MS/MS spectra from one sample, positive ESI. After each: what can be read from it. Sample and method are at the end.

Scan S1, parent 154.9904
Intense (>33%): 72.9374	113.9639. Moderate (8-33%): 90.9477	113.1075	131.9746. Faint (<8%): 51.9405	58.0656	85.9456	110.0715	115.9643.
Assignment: Reads as inorganic or metal-containing ion. RT 5.8 min.

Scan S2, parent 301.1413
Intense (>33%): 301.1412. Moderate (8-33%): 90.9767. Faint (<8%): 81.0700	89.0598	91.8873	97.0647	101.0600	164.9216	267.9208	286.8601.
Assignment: Ion formula probably C16H22NaO4+. A better scan would help confirm this. RT 5.7 min.

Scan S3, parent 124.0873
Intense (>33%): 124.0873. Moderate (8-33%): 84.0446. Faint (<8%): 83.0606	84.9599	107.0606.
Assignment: Ion formula probably C6H10N3+. RT 5.9 min.

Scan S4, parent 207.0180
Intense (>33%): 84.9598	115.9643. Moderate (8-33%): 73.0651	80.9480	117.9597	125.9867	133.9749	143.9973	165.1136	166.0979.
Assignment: Reads as inorganic or metal-containing ion. RT 5.8 min.

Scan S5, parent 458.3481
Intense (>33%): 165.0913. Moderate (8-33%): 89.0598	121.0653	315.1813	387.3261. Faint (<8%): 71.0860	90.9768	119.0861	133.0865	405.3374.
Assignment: Tentatively CCCCCCCCCc1ccc(OCCOCCOCCOCCOCCO)cc1 or a related isomer (C25H44O6, [M+NH4]+). RT 5.8 min.
Ranked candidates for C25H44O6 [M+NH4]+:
CCCCCCC(C)(C)c1ccc(OCCOCCOCCOCCOCCO)cc1 0.27
CCCCCCCCCc1ccc(OCCOCCOCCOCCOCCO)cc1 0.25
other 0.48
Fragment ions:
315.1813 C16H27O6+ (loss of C9H21N)
165.0913 C10H13O2+
121.0653 C8H9O+
119.0861 C9H11+
71.0860 C5H11+

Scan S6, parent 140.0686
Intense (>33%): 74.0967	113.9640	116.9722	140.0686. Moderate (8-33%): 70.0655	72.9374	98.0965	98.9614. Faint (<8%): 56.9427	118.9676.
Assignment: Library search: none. No confident formula. Low-mass fragments fit 70.0655 C4H8N+. RT 5.7 min.

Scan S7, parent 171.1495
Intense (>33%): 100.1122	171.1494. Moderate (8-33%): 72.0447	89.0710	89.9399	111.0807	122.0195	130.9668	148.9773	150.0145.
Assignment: Ion C9H19N2O+, likely [M+H]+ of C9H18N2O; structure open. RT 5.9 min.
Fragment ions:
171.1494 precursor
111.0807 C7H11O+ (loss of C2H8N2)
100.1122 C6H14N+ (loss of C3H5NO)
89.0710 C3H9N2O+ (loss of C6H10)
72.0447 C3H6NO+ (loss of C6H13N)

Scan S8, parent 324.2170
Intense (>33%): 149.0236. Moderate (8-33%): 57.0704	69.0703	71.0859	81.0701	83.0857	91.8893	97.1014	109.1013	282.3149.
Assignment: Ion C18H30NO4+, likely [M+NH4]+ of C18H26O4; structure open. RT 5.7 min.
Fragment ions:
149.0236 C8H5O3+ (loss of C10H25NO)
109.1013 C8H13+
97.1014 C7H13+
83.0857 C6H11+
81.0701 C6H9+
71.0859 C5H11+
69.0703 C5H9+
57.0704 C4H9+

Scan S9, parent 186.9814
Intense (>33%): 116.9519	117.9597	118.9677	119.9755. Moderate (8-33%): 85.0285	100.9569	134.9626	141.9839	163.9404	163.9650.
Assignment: Reads as inorganic or metal-containing ion. RT 5.8 min.

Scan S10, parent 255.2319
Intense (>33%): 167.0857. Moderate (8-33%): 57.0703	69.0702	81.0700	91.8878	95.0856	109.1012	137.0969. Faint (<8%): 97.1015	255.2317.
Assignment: Ion C16H31O2+, likely [M+H]+ of C16H30O2; structure open. Much of the strong signal is not assigned to this ion. RT 5.7 min.

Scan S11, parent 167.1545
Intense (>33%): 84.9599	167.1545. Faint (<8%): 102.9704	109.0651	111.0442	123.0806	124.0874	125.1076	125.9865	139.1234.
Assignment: Ion formula probably C10H19N2+. The call may need more than this one scan. RT 5.9 min.

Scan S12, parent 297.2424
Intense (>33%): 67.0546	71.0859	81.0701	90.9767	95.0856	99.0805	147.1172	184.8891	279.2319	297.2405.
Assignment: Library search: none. No confident formula. Neutral losses: H2O to 279.2319. Low-mass fragments fit 99.0805 C6H11O+, 95.0856 C7H11+, 81.0701 C6H9+, 71.0859 C5H11+, 67.0546 C5H7+. RT 5.7 min.

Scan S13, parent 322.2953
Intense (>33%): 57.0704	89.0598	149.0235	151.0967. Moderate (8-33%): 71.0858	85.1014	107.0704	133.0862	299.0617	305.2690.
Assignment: [M+NH4]+ of C17H36O4; probably 2-[2-(2-undecoxyethoxy)ethoxy]ethanol, CCCCCCCCCCCOCCOCCOCCO or a near isomer. Likely class: Organooxygen compounds. RT 5.7 min.
Ranked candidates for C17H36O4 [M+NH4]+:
2-[2-(2-undecoxyethoxy)ethoxy]ethanol, CCCCCCCCCCCOCCOCCOCCO 0.70
other 0.30
Fragment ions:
305.2690 C17H37O4+ (loss of NH3)
151.0967 C6H15O4+ (loss of C11H25N)
107.0704 C4H11O3+
85.1014 C6H13+
71.0858 C5H11+
57.0704 C4H9+

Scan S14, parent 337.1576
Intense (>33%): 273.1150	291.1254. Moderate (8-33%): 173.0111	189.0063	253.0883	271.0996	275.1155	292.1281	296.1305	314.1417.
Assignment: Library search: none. No confident formula. RT 5.7 min.

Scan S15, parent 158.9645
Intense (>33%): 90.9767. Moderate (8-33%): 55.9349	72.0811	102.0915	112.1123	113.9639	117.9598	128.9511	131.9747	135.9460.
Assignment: Reads as inorganic or metal-containing ion. A better scan would help confirm this. RT 5.8 min.

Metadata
Source: Homo sapiens
Acquired on: Q Exactive
Study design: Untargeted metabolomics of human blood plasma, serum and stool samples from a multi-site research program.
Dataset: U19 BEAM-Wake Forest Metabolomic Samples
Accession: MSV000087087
